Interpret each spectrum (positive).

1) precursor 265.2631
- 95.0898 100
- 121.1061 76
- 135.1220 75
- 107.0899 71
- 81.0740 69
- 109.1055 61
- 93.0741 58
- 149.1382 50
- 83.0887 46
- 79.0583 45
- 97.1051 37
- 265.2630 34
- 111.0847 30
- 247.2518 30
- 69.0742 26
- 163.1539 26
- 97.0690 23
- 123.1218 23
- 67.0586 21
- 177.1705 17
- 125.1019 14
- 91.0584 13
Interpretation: Tentative composition C17H33N2+. Much of the strong signal is not assigned to this ion. Eluted at 7.2 min.

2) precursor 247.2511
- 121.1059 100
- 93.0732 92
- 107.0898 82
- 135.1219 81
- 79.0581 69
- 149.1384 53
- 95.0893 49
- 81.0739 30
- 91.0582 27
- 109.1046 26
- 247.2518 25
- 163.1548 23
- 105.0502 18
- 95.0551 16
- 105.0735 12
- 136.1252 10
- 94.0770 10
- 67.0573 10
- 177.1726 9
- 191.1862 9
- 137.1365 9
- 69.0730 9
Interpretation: Small ions: 163.1548 C6H19N4O+. Eluted at 7.2 min.

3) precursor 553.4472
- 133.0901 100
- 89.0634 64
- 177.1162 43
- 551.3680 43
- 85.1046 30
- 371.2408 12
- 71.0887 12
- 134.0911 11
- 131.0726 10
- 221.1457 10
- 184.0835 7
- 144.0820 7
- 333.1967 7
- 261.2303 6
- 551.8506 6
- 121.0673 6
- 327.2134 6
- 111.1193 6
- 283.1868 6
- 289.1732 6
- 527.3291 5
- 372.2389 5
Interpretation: Tentative composition C28H61N2O8+. Another ion of the same compound would help confirm this. Eluted at 7.3 min.

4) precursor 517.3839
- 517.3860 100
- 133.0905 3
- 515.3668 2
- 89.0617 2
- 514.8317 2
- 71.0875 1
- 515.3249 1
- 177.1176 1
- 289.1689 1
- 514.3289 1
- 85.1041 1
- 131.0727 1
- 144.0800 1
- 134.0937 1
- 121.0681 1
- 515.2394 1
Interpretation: Small ions: 89.0617 C4H9O2+, 71.0875 C5H11+. Eluted at 7.4 min.

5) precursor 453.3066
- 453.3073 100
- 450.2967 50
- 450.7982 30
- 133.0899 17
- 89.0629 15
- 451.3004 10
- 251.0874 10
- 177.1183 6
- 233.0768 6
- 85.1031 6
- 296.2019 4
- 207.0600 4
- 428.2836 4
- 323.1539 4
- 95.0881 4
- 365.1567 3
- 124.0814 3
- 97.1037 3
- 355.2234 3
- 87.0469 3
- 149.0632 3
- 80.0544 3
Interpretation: Small ions: 85.1031 C6H13+. Eluted at 7.4 min.

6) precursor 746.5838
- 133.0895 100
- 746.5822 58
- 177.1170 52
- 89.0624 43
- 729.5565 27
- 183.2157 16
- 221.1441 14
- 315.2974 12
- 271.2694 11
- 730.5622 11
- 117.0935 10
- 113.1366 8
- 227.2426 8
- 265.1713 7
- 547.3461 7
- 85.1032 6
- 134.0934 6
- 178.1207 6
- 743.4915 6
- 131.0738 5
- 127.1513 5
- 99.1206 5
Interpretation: Neutral losses: NH3 to 729.5565. Small ions: 85.1032 C6H13+. Eluted at 7.4 min.

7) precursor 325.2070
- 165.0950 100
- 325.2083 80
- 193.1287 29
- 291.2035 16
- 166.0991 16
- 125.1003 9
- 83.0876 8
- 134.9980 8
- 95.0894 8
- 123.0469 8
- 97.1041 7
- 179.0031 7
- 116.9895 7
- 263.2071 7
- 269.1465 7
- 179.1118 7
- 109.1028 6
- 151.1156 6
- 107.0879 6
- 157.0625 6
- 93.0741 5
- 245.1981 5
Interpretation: Small ions: 109.1028 C8H13+, 83.0876 C6H11+. Eluted at 7.4 min.

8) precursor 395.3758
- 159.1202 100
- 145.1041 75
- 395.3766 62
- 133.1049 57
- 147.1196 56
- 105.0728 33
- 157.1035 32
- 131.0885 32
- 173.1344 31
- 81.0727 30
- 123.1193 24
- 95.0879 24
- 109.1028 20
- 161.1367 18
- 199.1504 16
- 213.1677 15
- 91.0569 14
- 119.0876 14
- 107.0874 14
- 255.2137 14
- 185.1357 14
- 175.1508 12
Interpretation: Small ions: 109.1028 C8H13+, 107.0874 C8H11+. Eluted at 7.9 min.

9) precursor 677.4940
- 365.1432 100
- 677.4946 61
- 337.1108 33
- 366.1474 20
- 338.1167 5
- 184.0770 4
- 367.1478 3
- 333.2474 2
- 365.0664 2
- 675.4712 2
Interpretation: Tentative composition C38H70NaO8+. Another ion of the same compound would help confirm this. Much of the strong signal is not assigned to this ion. Eluted at 8.0 min.

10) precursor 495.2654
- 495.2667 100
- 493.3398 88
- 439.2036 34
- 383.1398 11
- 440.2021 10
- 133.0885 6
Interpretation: Composition C30H40O4P+; not identified further. This scan alone may not settle the call. Eluted at 8.1 min.

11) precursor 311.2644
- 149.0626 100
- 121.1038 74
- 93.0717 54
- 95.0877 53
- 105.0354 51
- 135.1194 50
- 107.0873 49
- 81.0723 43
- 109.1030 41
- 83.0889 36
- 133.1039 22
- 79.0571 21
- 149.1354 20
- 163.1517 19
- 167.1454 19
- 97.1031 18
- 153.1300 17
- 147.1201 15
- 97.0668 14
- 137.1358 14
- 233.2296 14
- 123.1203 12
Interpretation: Small ions: 109.1030 C8H13+, 107.0873 C8H11+, 97.1031 C7H13+, 97.0668 C6H9O+, 95.0877 C7H11+, 93.0717 C7H9+. Eluted at 8.1 min.

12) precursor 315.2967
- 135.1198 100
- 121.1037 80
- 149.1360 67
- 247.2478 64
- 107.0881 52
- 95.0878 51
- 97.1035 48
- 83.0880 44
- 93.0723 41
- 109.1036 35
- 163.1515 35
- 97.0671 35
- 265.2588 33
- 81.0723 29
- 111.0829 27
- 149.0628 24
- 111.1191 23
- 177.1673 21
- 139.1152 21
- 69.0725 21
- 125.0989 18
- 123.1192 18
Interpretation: Small ions: 111.1191 C8H15+, 95.0878 C7H11+. Eluted at 8.2 min.

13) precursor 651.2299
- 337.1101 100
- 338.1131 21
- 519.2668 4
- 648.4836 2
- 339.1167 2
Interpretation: Candidate ion formulas, none certain: C31H39O15+, score 0.48. Eluted at 8.4 min.

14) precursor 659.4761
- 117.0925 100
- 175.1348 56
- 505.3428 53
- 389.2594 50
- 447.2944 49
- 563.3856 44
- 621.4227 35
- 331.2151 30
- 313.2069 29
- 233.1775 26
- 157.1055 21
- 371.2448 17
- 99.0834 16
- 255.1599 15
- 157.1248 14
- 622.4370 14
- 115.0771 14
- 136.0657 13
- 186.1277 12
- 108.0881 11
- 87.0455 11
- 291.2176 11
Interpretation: Small ions: 157.1248 C9H17O2+, 87.0455 C4H7O2+. Eluted at 8.8 min.

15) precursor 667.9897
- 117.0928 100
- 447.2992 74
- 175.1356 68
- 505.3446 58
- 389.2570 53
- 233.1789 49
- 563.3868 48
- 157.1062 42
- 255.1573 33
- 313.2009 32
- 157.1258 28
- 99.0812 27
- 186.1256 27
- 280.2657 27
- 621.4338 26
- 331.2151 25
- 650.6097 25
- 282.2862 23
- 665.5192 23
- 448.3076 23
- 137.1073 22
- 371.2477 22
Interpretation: Not annotated. Eluted at 8.8 min.

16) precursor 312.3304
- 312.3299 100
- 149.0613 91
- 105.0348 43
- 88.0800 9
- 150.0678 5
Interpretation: Composition C20H42NO+; not identified further. This scan alone may not settle the call. Eluted at 8.9 min.

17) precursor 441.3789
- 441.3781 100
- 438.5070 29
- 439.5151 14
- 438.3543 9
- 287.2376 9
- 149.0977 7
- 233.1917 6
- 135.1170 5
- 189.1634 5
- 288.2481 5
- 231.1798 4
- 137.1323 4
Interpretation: Composition C30H49O2+; not identified further. This scan alone may not settle the call. Eluted at 9.0 min.

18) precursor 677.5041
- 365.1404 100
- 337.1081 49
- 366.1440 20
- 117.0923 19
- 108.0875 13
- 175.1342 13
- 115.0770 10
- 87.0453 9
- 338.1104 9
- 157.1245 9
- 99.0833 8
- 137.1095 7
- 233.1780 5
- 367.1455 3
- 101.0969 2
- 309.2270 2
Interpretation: Tentative composition C37H70N2NaO7+. This scan alone may not settle the call. Eluted at 9.0 min.

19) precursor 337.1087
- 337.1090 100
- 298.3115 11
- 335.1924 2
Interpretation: Tentative composition C18H18NaO5+. This scan alone may not settle the call. Eluted at 9.1 min.

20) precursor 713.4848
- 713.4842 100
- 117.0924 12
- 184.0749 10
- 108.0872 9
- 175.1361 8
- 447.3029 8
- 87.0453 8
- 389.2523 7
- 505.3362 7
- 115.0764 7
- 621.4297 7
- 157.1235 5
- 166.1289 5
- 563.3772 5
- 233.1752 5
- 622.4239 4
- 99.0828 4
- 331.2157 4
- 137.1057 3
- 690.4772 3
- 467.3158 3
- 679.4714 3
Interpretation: Neutral losses: C3H9NO2 to 622.4239. Small ions: 87.0453 C4H7O2+. Eluted at 9.4 min.

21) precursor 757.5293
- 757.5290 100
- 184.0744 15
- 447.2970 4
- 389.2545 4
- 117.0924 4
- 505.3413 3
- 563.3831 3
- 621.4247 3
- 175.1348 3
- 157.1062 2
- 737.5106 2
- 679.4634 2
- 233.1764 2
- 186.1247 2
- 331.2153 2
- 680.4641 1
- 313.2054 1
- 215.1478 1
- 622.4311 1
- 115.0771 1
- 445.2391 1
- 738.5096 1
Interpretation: Tentative composition C42H75N2NaO6P+. Another ion of the same compound would help confirm this. Eluted at 9.4 min.
Peak formulas, by exact mass: 115.0771 C6H11O2+ | 117.0924 C6H13O2+ | 186.1247 C11H17NNa+ | 757.5290 C42H75N2NaO6P+ (precursor)

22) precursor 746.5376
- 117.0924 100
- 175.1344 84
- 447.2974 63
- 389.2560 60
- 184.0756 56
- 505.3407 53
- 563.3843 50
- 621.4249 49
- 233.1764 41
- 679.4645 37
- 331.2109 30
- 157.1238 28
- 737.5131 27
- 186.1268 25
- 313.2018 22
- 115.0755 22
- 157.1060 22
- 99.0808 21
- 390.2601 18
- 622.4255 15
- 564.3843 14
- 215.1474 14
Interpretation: Candidate ion formulas, none certain: C40H76NO11+, score 0.13. Eluted at 9.4 min.

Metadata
Organism: Homo sapiens
Acquired on: maXis
Preparation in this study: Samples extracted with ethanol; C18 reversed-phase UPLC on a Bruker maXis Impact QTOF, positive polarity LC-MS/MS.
Method: C18 RP-UPLC maXis Impact positive mode
Clinical group: healthy late preterm infant
Material: feces
